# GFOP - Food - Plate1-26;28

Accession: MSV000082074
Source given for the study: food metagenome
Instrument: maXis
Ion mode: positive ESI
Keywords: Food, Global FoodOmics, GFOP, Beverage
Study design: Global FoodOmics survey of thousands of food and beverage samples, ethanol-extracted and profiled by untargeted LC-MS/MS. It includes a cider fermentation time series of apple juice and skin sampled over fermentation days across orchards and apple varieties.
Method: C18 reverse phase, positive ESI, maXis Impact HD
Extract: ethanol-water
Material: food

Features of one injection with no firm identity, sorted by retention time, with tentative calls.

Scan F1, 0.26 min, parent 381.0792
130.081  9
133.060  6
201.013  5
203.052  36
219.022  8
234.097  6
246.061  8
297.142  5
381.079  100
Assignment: Tentative composition C15H18NaO10+.

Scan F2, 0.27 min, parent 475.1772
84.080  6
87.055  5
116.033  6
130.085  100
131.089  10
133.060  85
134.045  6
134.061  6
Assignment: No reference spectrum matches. Formula: undetermined. By mass alone: 116.033 C4H6NO3+, 87.055 C3H7N2O+, 84.080 C5H10N+.

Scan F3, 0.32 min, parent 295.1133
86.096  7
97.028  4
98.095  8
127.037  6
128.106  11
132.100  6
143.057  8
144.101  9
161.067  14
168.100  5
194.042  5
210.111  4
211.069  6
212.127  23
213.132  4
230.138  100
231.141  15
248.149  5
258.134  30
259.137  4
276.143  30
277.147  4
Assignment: The ion is C10H19N2O8+. A better scan would help confirm this. Much of the strong signal is not assigned to this ion.

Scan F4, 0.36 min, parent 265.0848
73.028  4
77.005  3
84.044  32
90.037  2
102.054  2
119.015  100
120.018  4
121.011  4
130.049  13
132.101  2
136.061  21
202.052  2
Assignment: [M+H]+ of C9H16N2O5S, probably Glutamyl-S-methylcysteine, CSCC(NC(=O)CCC(N)C(=O)O)C(=O)O. Likely class: Carboxylic acids and derivatives.
Peaks: 73.028 = C3H5O2+; 84.044 = C4H6NO+; 119.015 = C4H7O2S+; 130.049 = C5H8NO3+
Structure candidates for C9H16N2O5S [M+H]+, most likely first: 71% Glutamyl-S-methylcysteine, CSCC(NC(=O)CCC(N)C(=O)O)C(=O)O; 29% none of these

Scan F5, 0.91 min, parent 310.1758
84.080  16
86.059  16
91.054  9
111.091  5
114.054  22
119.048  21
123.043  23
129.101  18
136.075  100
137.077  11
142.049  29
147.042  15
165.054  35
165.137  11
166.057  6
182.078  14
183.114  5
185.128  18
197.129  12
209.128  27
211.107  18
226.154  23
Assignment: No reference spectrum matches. Ranked ion formulas (unconfirmed): C15H24N3O4+ (85% of fragment height). Top candidate: [M+H]+ of C15H23N3O4. If C15H24N3O4+: fragment formulas: 226.154 C11H20N3O2+, 211.107 C10H15N2O3+, 209.128 C11H17N2O2+, 185.128 C9H17N2O2+, 165.137 C10H17N2+, 165.054 C9H9O3+, 142.049 C6H8NO3+, 136.075 C8H10NO+, 129.101 C6H13N2O+, 123.043 C7H7O2+, 119.048 C8H7O+, 114.054 C5H8NO2+, 111.091 C6H11N2+, 91.054 C7H7+, 86.059 C4H8NO+, 84.080 C5H10N+.

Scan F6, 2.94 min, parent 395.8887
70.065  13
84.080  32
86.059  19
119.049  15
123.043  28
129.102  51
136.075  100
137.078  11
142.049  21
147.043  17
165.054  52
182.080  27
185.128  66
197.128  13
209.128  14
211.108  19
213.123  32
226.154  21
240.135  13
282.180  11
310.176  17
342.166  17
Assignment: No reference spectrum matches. Formula: undetermined. By mass alone: 142.049 C6H8NO3+, 129.102 C6H13N2O+, 86.059 C4H8NO+, 84.080 C5H10N+, 70.065 C4H8N+. Commonly read as 84.080 (lysine or pipecolate immonium), though other structures fit.

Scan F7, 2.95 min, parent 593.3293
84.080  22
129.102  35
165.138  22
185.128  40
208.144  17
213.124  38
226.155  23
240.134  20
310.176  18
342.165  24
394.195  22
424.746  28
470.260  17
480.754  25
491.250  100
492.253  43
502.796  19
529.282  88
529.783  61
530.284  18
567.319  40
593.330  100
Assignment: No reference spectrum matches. Formula: undetermined. By mass alone: 165.138 C10H17N2+, 84.080 C5H10N+. Commonly read as 84.080 (lysine or pipecolate immonium), though other structures fit.

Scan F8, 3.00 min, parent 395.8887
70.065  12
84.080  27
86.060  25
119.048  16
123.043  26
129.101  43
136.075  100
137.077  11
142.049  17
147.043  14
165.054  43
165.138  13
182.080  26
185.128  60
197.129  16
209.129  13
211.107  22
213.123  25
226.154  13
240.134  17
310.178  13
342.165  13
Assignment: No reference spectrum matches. Formula: undetermined. By mass alone: 165.138 C10H17N2+, 142.049 C6H8NO3+, 86.060 C4H8NO+, 84.080 C5H10N+, 70.065 C4H8N+. Commonly read as 84.080 (lysine or pipecolate immonium), though other structures fit.

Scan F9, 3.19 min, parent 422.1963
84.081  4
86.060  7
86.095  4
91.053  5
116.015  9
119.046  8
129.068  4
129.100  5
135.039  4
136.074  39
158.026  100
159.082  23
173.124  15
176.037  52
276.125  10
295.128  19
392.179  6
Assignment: Tentative composition C17H32N3O7S+. A better scan would help confirm this.
Peaks: 86.060 = C4H8NO+; 135.039 = C3H7N2O4+; 158.026 = C6H8NO2S+; 176.037 = C6H10NO3S+; 276.125 = C12H22NO4S+; 295.128 = C14H19N2O5+

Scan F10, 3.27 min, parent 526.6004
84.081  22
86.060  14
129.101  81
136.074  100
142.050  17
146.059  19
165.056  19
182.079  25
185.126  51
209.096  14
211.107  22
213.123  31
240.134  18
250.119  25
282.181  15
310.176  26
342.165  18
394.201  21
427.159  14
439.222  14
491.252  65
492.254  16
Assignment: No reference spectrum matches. Formula: undetermined. By mass alone: 86.060 C4H8NO+, 84.081 C5H10N+. Commonly read as 84.081 (lysine or pipecolate immonium), though other structures fit.

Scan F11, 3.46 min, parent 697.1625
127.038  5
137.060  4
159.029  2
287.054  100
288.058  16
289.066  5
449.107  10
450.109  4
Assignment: Ion C30H33O19+, likely [M+H]+ of C30H32O19; structure open. Likely class: Flavonoids.
Peaks: 127.038 = C6H7O3+; 137.060 = C8H9O2+; 287.054 = C15H11O6+; 449.107 = C21H21O11+

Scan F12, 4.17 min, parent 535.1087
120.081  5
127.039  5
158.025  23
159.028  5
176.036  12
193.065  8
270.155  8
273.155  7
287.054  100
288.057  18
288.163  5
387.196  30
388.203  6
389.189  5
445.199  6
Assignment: Ion C24H23O14+, likely [M+H]+ of C24H22O14; structure open. A better scan would help confirm this.
Peaks: 193.065 = C14H9O+; 287.054 = C15H11O6+

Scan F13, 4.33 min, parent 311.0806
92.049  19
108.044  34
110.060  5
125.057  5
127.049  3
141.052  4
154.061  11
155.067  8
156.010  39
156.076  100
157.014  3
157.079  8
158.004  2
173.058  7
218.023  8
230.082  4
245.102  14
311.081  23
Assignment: [M+H]+ of C12H14N4O4S, probably Sulfadimethoxine, COc1cc(NS(=O)(=O)c2ccc(N)cc2)nc(OC)n1. Likely class: Benzene and substituted derivatives.
Peaks: 92.049 = C6H6N+; 108.044 = C6H6NO+; 110.060 = C6H8NO+; 154.061 = C8H10O3+•; 156.010 = C6H6NO2S+; 156.076 = C6H10N3O2+; 218.023 = C6H8N3O4S+ (loss of C6H7N); 245.102 = C12H13N4O2+ (loss of H2O2S); 311.081 = precursor
Structure candidates for C12H14N4O4S [M+H]+, most likely first: 79% Sulfadimethoxine, COc1cc(NS(=O)(=O)c2ccc(N)cc2)nc(OC)n1; 9% sulphamoprine, COc1cc(OC)nc(NS(=O)(=O)c2ccc(N)cc2)n1; 5% Sulfadoxine, COc1ncnc(NS(=O)(=O)c2ccc(N)cc2)c1OC; 7% none of these

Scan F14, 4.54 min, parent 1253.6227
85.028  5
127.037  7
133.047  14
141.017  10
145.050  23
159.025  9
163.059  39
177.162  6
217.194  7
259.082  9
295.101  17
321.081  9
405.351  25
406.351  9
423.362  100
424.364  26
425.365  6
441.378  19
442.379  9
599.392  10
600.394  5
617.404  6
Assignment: The ion is C59H97O28+. A better scan would help confirm this.

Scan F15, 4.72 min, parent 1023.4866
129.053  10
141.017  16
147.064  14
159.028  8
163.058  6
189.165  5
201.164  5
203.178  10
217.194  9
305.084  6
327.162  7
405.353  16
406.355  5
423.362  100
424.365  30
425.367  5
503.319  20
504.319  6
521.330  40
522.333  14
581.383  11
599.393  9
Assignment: Ion C48H79O21S+, likely [M+H]+ of C48H78O21S; structure open.
Peaks: 129.053 = C6H9O3+; 141.017 = C6H5O4+; 147.064 = C6H11O4+; 159.028 = C6H7O5+; 163.058 = C6H11O5+; 201.164 = C15H21+; 203.178 = C15H23+; 217.194 = C16H25+
